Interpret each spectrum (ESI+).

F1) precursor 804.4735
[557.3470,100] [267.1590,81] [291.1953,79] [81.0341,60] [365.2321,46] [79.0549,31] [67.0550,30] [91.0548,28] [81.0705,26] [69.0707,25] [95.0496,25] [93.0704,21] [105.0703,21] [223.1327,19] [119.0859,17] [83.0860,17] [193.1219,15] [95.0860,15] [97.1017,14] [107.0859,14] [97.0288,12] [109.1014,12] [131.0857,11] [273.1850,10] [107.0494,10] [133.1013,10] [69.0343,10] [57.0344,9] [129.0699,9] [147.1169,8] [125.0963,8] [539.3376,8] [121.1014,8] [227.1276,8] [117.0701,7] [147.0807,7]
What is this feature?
Small ions: 147.1169 C11H15+, 133.1013 C10H13+, 131.0857 C10H11+, 129.0699 C10H9+, 125.0963 C8H13O+, 121.1014 C9H13+, 119.0859 C9H11+, 117.0701 C9H9+, 109.1014 C8H13+, 107.0859 C8H11+, 107.0494 C7H7O+, 105.0703 C8H9+, 97.1017 C7H13+, 97.0288 C5H5O2+, 95.0860 C7H11+, 95.0496 C6H7O+, 93.0704 C7H9+, 91.0548 C7H7+, 83.0860 C6H11+, 81.0705 C6H9+, 81.0341 C5H5O+. Collision energy 27.5.

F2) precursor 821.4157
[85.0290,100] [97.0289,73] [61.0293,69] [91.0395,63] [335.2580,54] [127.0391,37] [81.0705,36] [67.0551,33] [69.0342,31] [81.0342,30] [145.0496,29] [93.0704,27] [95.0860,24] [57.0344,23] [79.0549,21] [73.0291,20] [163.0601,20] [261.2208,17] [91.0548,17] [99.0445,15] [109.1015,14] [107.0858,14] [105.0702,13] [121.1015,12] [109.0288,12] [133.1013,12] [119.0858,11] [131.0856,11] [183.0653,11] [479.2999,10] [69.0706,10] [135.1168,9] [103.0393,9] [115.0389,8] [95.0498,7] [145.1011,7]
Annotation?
Ion formula probably C39H65O18+. (p = 0.56). Collision energy 27.5.
Fragment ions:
  479.2999 C27H43O7+
  335.2580 C21H35O3+
  183.0653 C9H11O4+
  163.0601 C6H11O5+
  145.1011 C11H13+
  145.0496 C6H9O4+
  135.1168 C10H15+
  133.1013 C10H13+
  131.0856 C10H11+
  127.0391 C6H7O3+
  121.1015 C9H13+
  119.0858 C9H11+
  115.0389 C5H7O3+
  109.1015 C8H13+
  109.0288 C6H5O2+
  107.0858 C8H11+
  105.0702 C8H9+
  103.0393 C4H7O3+
  99.0445 C5H7O2+
  97.0289 C5H5O2+
  95.0860 C7H11+
  95.0498 C6H7O+
  93.0704 C7H9+
  91.0548 C7H7+
  91.0395 C3H7O3+
  85.0290 C4H5O2+
  81.0705 C6H9+
  81.0342 C5H5O+
  79.0549 C6H7+
  73.0291 C3H5O2+
  69.0706 C5H9+
  69.0342 C4H5O+
  67.0551 C5H7+
  61.0293 C2H5O2+
  57.0344 C3H5O+

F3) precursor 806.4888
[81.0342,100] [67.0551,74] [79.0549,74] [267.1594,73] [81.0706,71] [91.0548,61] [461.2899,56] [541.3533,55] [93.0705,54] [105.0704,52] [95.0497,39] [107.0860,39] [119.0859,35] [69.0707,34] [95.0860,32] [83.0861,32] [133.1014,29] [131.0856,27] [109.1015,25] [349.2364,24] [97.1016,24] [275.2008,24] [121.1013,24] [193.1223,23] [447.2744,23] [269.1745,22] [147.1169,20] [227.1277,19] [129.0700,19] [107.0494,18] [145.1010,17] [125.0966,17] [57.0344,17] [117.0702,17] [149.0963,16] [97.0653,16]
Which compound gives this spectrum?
Small ions: 149.0963 C10H13O+, 147.1169 C11H15+, 145.1010 C11H13+, 133.1014 C10H13+, 131.0856 C10H11+, 129.0700 C10H9+, 125.0966 C8H13O+, 121.1013 C9H13+, 119.0859 C9H11+, 117.0702 C9H9+, 109.1015 C8H13+, 107.0860 C8H11+, 107.0494 C7H7O+, 105.0704 C8H9+, 97.1016 C7H13+, 97.0653 C6H9O+, 95.0860 C7H11+, 95.0497 C6H7O+, 93.0705 C7H9+, 91.0548 C7H7+, 83.0861 C6H11+. Collision energy 27.5.

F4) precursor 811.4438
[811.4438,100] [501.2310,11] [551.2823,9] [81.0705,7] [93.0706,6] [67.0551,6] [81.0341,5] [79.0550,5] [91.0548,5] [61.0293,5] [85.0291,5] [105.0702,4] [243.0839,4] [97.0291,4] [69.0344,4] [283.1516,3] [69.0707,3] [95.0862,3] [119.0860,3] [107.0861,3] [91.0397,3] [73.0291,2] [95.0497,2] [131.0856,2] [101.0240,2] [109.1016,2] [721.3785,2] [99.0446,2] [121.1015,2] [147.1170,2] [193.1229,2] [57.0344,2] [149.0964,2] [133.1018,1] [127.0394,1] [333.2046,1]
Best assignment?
Ion formula probably C40H68NaO15+. (p = 0.56). Collision energy 27.5.
Fragment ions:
  811.4438 C40H68NaO15+ precursor
  721.3785 C36H58NaO13+ (loss of C4H10O2)
  551.2823 C27H44NaO10+
  501.2310 C22H38NaO11+
  333.2046 C18H30NaO4+
  283.1516 C13H24NaO5+
  243.0839 C9H16NaO6+
  193.1229 C12H17O2+
  149.0964 C10H13O+
  147.1170 C11H15+
  133.1018 C10H13+
  131.0856 C10H11+
  127.0394 C6H7O3+
  121.1015 C9H13+
  119.0860 C9H11+
  109.1016 C8H13+
  107.0861 C8H11+
  105.0702 C8H9+
  101.0240 C4H5O3+
  99.0446 C5H7O2+
  97.0291 C5H5O2+
  95.0862 C7H11+
  95.0497 C6H7O+
  93.0706 C7H9+
  91.0548 C7H7+
  91.0397 C3H7O3+
  85.0291 C4H5O2+
  81.0705 C6H9+
  81.0341 C5H5O+
  79.0550 C6H7+
  73.0291 C3H5O2+
  69.0707 C5H9+
  69.0344 C4H5O+
  67.0551 C5H7+
  61.0293 C2H5O2+
  57.0344 C3H5O+

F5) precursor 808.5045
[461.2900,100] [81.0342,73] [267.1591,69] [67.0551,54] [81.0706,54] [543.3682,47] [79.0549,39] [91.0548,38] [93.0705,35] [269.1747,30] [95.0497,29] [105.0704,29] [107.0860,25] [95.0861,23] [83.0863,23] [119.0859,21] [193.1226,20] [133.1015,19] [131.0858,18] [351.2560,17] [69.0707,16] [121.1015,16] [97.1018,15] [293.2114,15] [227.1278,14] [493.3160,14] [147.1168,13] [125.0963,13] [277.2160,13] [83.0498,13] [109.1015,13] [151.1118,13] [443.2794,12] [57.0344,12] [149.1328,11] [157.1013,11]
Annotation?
Small ions: 157.1013 C12H13+, 151.1118 C10H15O+, 149.1328 C11H17+, 147.1168 C11H15+, 133.1015 C10H13+, 131.0858 C10H11+, 125.0963 C8H13O+, 121.1015 C9H13+, 119.0859 C9H11+, 109.1015 C8H13+, 107.0860 C8H11+, 105.0704 C8H9+, 97.1018 C7H13+, 95.0861 C7H11+, 95.0497 C6H7O+, 93.0705 C7H9+, 91.0548 C7H7+, 83.0498 C5H7O+. Collision energy 27.5.

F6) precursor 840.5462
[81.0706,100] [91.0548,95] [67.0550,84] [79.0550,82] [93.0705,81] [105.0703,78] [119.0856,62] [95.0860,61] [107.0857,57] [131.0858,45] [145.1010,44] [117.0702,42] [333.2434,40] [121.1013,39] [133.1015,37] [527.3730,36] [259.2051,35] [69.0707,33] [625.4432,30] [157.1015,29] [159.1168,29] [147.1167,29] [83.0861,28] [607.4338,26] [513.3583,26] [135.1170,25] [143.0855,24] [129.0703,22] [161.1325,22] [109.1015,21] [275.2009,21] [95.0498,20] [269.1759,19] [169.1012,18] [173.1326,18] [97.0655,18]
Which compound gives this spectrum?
Small ions: 173.1326 C13H17+, 169.1012 C13H13+, 161.1325 C12H17+, 159.1168 C12H15+, 157.1015 C12H13+, 147.1167 C11H15+, 145.1010 C11H13+, 143.0855 C11H11+, 135.1170 C10H15+, 133.1015 C10H13+, 131.0858 C10H11+, 129.0703 C10H9+, 121.1013 C9H13+, 119.0856 C9H11+, 117.0702 C9H9+, 109.1015 C8H13+, 107.0857 C8H11+, 105.0703 C8H9+, 95.0860 C7H11+, 95.0498 C6H7O+, 93.0705 C7H9+, 91.0548 C7H7+, 83.0861 C6H11+. Collision energy 27.5.

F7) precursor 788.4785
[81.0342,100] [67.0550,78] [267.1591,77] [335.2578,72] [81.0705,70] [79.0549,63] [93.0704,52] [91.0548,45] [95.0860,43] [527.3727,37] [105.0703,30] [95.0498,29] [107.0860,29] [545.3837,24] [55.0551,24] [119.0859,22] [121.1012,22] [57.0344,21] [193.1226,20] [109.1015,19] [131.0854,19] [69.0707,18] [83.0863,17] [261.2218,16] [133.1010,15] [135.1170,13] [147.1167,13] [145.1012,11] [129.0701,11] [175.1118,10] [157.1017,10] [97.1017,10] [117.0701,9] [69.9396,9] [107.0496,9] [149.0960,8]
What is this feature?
Small ions: 157.1017 C12H13+, 149.0960 C10H13O+, 147.1167 C11H15+, 145.1012 C11H13+, 135.1170 C10H15+, 133.1010 C10H13+, 131.0854 C10H11+, 129.0701 C10H9+, 121.1012 C9H13+, 119.0859 C9H11+, 117.0701 C9H9+, 109.1015 C8H13+, 107.0860 C8H11+, 107.0496 C7H7O+, 105.0703 C8H9+, 97.1017 C7H13+, 95.0860 C7H11+, 95.0498 C6H7O+, 93.0704 C7H9+, 91.0548 C7H7+. Collision energy 27.5.

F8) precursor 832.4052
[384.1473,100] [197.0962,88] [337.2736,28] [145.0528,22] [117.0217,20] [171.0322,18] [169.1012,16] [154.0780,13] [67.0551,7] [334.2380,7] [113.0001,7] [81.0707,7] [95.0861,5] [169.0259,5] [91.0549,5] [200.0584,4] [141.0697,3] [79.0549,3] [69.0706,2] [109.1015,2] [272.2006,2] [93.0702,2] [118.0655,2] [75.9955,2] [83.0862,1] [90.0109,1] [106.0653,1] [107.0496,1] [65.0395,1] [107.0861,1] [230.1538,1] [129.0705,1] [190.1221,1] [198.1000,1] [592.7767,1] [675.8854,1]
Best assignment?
Small ions: 169.1012 C13H13+, 95.0861 C7H11+. Collision energy 27.5.

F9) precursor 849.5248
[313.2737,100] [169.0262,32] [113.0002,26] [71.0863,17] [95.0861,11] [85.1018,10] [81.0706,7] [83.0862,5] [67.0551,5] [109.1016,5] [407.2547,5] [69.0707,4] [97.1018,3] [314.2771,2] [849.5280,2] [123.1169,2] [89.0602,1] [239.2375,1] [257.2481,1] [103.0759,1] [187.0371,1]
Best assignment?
Ion formula probably C40H83O14P2+. (p = 0.67). Collision energy 27.5.
Candidates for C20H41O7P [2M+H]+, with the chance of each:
  CCCCCCCCCCCCCCCC(=O)OCC(O)COP(=O)(O)OC 0.30
  none of these 0.70
Fragment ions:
  849.5280 C40H83O14P2+ precursor
  313.2737 C19H37O3+
  169.0262 C4H10O5P+
  113.0002 CH6O4P+
  109.1016 C8H13+
  95.0861 C7H11+
  85.1018 C6H13+
  83.0862 C6H11+
  81.0706 C6H9+
  71.0863 C5H11+
  69.0707 C5H9+
  67.0551 C5H7+

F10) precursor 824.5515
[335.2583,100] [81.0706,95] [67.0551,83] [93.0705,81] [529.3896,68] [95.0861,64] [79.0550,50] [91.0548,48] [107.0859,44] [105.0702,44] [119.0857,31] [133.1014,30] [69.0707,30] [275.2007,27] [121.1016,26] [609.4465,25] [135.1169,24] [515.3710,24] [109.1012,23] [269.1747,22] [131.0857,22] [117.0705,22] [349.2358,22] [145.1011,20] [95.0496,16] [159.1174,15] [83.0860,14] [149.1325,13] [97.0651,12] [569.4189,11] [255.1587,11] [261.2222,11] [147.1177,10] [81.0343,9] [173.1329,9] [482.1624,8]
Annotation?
Small ions: 173.1329 C13H17+, 159.1174 C12H15+, 149.1325 C11H17+, 145.1011 C11H13+, 135.1169 C10H15+, 133.1014 C10H13+, 131.0857 C10H11+, 121.1016 C9H13+, 119.0857 C9H11+, 117.0705 C9H9+, 109.1012 C8H13+, 107.0859 C8H11+, 105.0702 C8H9+, 97.0651 C6H9O+, 95.0861 C7H11+, 95.0496 C6H7O+, 93.0705 C7H9+, 91.0548 C7H7+, 83.0860 C6H11+. Collision energy 27.5.

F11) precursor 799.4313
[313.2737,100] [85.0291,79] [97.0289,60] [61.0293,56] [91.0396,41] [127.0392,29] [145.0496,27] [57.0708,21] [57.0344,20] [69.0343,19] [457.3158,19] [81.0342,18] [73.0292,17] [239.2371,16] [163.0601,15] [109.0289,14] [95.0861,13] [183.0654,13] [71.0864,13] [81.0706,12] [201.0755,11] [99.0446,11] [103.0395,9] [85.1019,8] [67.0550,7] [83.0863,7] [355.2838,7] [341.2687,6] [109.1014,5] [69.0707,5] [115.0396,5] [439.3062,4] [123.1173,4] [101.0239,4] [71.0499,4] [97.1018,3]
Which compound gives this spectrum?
Small ions: 163.0601 C6H11O5+, 145.0496 C6H9O4+, 127.0392 C6H7O3+, 109.1014 C8H13+, 109.0289 C6H5O2+, 103.0395 C4H7O3+, 99.0446 C5H7O2+, 97.0289 C5H5O2+, 95.0861 C7H11+, 91.0396 C3H7O3+. Collision energy 27.5.

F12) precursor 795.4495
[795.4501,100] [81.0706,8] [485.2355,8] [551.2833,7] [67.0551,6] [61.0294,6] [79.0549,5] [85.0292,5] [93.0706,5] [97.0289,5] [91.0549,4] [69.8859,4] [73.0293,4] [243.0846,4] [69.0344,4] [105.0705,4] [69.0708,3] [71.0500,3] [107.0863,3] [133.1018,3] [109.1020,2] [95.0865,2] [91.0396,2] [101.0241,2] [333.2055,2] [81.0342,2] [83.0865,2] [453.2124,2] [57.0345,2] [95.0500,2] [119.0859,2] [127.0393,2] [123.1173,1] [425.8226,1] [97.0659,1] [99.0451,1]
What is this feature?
Ion formula probably C40H68NaO14+. (p = 0.59). Collision energy 27.5.
Fragment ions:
  795.4501 C40H68NaO14+ precursor
  551.2833 C27H44NaO10+
  485.2355 C22H38NaO10+
  453.2124 C23H33O9+
  243.0846 C9H16NaO6+
  133.1018 C10H13+
  127.0393 C6H7O3+
  123.1173 C9H15+
  119.0859 C9H11+
  109.1020 C8H13+
  107.0863 C8H11+
  105.0705 C8H9+
  101.0241 C4H5O3+
  99.0451 C5H7O2+
  97.0659 C6H9O+
  97.0289 C5H5O2+
  95.0865 C7H11+
  95.0500 C6H7O+
  93.0706 C7H9+
  91.0549 C7H7+
  91.0396 C3H7O3+
  85.0292 C4H5O2+
  83.0865 C6H11+
  81.0706 C6H9+
  81.0342 C5H5O+
  79.0549 C6H7+
  73.0293 C3H5O2+
  71.0500 C4H7O+
  69.0708 C5H9+
  69.0344 C4H5O+
  67.0551 C5H7+
  61.0294 C2H5O2+
  57.0345 C3H5O+

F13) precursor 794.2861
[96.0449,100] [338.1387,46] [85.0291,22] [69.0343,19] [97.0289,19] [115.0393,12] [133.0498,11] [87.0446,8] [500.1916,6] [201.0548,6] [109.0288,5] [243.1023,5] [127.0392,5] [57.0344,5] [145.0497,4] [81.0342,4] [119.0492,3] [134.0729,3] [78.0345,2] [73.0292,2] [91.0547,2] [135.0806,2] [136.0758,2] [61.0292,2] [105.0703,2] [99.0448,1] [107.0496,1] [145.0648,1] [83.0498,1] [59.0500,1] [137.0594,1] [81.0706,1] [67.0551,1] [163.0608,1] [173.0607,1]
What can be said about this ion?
Ion formula probably C37H48NO18+. (p = 0.83). Collision energy 27.5.
Fragment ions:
  500.1916 C26H30NO9+
  338.1387 C20H20NO4+
  243.1023 C15H15O3+
  201.0548 C12H9O3+
  145.0497 C6H9O4+
  133.0498 C5H9O4+
  127.0392 C6H7O3+
  115.0393 C5H7O3+
  109.0288 C6H5O2+
  97.0289 C5H5O2+
  96.0449 C5H6NO+
  87.0446 C4H7O2+
  85.0291 C4H5O2+
  69.0343 C4H5O+
  57.0344 C3H5O+

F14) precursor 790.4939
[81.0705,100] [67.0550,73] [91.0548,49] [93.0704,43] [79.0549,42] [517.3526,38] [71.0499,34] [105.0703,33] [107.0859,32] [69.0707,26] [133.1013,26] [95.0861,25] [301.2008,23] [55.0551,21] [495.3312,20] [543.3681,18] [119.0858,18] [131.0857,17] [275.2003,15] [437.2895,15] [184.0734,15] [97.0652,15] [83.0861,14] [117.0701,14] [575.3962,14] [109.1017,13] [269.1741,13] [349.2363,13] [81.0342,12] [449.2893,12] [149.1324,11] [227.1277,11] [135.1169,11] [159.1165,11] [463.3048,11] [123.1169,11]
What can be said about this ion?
Small ions: 149.1324 C11H17+, 135.1169 C10H15+, 133.1013 C10H13+, 131.0857 C10H11+, 123.1169 C9H15+, 119.0858 C9H11+, 117.0701 C9H9+, 109.1017 C8H13+, 107.0859 C8H11+, 105.0703 C8H9+, 97.0652 C6H9O+, 95.0861 C7H11+, 93.0704 C7H9+, 91.0548 C7H7+, 83.0861 C6H11+. Collision energy 27.5.

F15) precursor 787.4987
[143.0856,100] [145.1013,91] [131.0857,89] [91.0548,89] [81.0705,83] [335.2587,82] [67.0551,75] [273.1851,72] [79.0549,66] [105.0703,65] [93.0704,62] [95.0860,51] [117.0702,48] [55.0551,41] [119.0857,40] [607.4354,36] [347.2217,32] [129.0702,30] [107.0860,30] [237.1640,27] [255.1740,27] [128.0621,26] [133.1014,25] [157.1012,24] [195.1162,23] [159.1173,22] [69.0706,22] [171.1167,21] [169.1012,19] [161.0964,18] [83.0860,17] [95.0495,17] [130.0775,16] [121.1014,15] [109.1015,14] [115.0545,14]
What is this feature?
Mass differences fit C6H12O6 to 607.4354. Small ions: 171.1167 C13H15+, 169.1012 C13H13+, 159.1173 C12H15+, 157.1012 C12H13+, 145.1013 C11H13+, 143.0856 C11H11+, 133.1014 C10H13+, 131.0857 C10H11+, 129.0702 C10H9+, 121.1014 C9H13+, 119.0857 C9H11+, 117.0702 C9H9+, 115.0545 C9H7+, 109.1015 C8H13+, 107.0860 C8H11+, 105.0703 C8H9+, 95.0860 C7H11+, 95.0495 C6H7O+, 93.0704 C7H9+, 91.0548 C7H7+, 83.0860 C6H11+. Collision energy 27.5.

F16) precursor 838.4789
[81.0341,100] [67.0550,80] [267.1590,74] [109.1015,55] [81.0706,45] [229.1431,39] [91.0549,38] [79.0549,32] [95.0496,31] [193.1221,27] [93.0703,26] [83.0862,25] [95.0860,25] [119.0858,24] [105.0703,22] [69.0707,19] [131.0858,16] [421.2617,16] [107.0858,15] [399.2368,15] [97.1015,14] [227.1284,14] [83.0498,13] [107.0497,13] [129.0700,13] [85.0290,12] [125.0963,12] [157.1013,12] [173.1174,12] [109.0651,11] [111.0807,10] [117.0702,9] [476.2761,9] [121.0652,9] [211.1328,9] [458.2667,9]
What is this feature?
Small ions: 173.1174 C9H17O3+, 157.1013 C12H13+, 131.0858 C10H11+, 129.0700 C10H9+, 125.0963 C8H13O+, 121.0652 C8H9O+, 119.0858 C9H11+, 117.0702 C9H9+, 111.0807 C7H11O+, 109.1015 C8H13+, 109.0651 C7H9O+, 107.0858 C8H11+, 107.0497 C7H7O+, 105.0703 C8H9+, 97.1015 C7H13+, 95.0860 C7H11+, 95.0496 C6H7O+, 93.0703 C7H9+, 91.0549 C7H7+, 85.0290 C4H5O2+, 83.0498 C5H7O+, 81.0341 C5H5O+. Collision energy 27.5.

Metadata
Organism listed for the study: Artocarpus heterophyllus
MS platform: Q Exactive
Data set: Reference metabolome of Artocarpus heterophyllus, several tissues, redundant spectra removed
